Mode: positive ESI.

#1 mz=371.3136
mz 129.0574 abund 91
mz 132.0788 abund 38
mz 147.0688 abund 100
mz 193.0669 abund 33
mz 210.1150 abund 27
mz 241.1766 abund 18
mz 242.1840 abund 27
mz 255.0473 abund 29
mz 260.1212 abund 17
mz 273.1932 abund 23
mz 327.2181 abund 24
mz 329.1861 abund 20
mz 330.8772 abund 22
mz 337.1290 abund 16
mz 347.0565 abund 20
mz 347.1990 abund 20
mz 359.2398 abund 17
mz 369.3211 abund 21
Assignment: Ion formula probably C22H43O4+. A better scan would help confirm this. Some main peaks are unassigned, so the spectrum may be mixed. Elutes at 72 s.

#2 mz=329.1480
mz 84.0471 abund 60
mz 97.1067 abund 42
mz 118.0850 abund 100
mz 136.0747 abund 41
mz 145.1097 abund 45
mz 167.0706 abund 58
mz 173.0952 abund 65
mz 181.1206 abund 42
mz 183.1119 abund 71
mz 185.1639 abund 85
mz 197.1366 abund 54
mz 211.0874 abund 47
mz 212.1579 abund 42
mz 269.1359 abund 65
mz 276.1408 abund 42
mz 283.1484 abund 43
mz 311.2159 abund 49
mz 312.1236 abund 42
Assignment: Fragments with one fitting formula: 118.0850 C5H12NO2+. Formula: undetermined. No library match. Elutes at 143 s.

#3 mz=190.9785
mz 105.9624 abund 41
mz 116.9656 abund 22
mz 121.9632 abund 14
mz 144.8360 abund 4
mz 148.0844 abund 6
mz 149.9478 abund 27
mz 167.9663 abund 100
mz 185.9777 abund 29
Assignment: Likely inorganic or metal-containing ion. Estimated probability 0.80. Elutes at 165 s.

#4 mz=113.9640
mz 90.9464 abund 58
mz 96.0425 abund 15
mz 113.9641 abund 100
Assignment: Likely inorganic or metal-containing ion. A better scan would help confirm this. Estimated probability 0.75. Elutes at 206 s.

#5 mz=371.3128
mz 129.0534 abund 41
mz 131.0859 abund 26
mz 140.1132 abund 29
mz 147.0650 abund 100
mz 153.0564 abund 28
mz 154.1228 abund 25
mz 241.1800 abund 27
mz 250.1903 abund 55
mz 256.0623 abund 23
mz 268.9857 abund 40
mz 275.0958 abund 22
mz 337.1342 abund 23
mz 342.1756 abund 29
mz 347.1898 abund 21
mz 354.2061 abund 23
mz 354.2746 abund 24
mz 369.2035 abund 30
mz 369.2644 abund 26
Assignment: Ion formula C22H43O4+; adduct and structure open. A better scan would help confirm this. Some main peaks are unassigned, so the spectrum may be mixed. Elutes at 270 s.

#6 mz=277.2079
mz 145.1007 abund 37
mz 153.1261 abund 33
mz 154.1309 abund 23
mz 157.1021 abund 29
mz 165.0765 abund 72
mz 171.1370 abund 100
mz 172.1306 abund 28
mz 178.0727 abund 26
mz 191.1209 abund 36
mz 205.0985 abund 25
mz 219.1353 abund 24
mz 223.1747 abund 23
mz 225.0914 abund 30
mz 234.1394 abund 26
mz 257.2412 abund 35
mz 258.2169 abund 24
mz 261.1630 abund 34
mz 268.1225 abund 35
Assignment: Mass differences fit 3 H2O to 223.1747. Formula: undetermined. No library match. Elutes at 278 s.

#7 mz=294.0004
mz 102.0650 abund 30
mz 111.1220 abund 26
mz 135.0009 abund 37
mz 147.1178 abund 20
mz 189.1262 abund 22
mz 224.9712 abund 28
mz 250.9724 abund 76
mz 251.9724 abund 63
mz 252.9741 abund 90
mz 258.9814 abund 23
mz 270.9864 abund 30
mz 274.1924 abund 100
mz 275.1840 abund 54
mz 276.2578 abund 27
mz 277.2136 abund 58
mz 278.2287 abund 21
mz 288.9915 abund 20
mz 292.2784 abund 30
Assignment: Formula: undetermined. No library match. Elutes at 284 s.

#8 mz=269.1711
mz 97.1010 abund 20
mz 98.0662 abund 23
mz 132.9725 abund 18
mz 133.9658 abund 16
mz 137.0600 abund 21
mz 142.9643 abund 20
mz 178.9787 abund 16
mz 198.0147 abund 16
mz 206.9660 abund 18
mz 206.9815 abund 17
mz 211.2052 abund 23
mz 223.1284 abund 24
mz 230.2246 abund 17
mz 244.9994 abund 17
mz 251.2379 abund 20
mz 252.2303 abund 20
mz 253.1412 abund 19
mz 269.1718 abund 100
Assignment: Mass differences fit C2H6O to 223.1284. Fragments with one fitting formula: 97.1010 C7H13+. Formula: undetermined. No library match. Elutes at 285 s.

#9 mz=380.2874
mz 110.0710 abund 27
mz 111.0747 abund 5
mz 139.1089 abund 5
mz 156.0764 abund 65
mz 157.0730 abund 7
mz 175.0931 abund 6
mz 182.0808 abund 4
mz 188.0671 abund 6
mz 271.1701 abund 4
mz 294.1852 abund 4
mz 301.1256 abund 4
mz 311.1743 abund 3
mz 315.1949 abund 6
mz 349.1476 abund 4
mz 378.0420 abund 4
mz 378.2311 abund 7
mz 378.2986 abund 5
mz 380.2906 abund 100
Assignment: Likely His-C15:0, CCCCCCCCCCCCCCC(=O)NC(Cc1ncc[nH]1)C(=O)O or a close isomer (C21H37N3O3, [M+H]+). Likely class: Carboxylic acids and derivatives. A better scan would help confirm this. Estimated probability 0.74. Elutes at 318 s.
Assigned peaks: 380.2906: C21H38N3O3+ (precursor); 182.0808: C9H12NO3+; 156.0764: C6H10N3O2+; 110.0710: C5H8N3+
Candidates for C21H37N3O3 [M+H]+, with the chance of each: His-C15:0, CCCCCCCCCCCCCCC(=O)NC(Cc1ncc[nH]1)C(=O)O (0.24); 3-(1H-imidazol-5-yl)-2-(pentadecanoylamino)propanoic acid, CCCCCCCCCCCCCCC(=O)NC(Cc1cnc[nH]1)C(=O)O (in silico) (0.07); not listed (0.69)

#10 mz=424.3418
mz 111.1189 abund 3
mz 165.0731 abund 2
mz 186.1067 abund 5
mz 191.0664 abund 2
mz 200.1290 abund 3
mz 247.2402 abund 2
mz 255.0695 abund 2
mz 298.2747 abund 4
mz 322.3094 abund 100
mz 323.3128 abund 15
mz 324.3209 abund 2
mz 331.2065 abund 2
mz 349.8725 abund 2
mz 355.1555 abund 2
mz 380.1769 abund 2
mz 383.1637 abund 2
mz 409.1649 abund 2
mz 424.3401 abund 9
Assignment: Tentative formulas, best first: C25H46NO4+ (44% of fragment height). The first would be C25H45NO4 as [M+H]+. Assuming C25H46NO4+: fragments: 322.3094 C21H40NO+, 298.2747 C18H36NO2+. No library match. Elutes at 359 s.

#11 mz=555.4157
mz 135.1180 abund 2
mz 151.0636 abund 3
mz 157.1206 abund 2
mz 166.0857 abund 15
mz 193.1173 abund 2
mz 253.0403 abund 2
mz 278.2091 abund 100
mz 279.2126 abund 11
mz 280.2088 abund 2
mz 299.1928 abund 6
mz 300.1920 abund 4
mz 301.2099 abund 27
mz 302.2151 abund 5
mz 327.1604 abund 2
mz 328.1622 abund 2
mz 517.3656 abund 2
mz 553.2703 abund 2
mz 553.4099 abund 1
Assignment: [2M+H]+ of C17H27NO2, probably 2-Ethylhexyl 4-(dimethylamino)benzoate, CCCCC(CC)COC(=O)c1ccc(N(C)C)cc1. This ion alone may not settle the call. Estimated probability 0.77. Elutes at 435 s.
Assigned peaks: 301.2099: C15H29N2O4+; 278.2091: C17H28NO2+; 166.0857: C9H12NO2+ (*OC(=O)c1ccc(N(C)C)cc1)

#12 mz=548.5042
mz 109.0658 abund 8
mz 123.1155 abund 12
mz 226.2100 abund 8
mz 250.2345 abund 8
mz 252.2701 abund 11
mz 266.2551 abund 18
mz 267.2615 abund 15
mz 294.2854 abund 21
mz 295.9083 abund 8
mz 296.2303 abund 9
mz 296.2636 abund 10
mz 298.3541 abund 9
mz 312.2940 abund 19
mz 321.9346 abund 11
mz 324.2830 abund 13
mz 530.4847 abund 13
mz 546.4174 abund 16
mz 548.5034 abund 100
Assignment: Fragments with one fitting formula: 109.0658 C7H9O+. Formula: undetermined. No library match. Elutes at 529 s.

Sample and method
Organism: Homo sapiens
Mass spectrometer: maXis
Preparation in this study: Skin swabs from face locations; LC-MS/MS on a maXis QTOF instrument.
Run details: time: day 14, 88 hours after use; treatment: Colgate facial cleanser; material: facial skin swab
Title: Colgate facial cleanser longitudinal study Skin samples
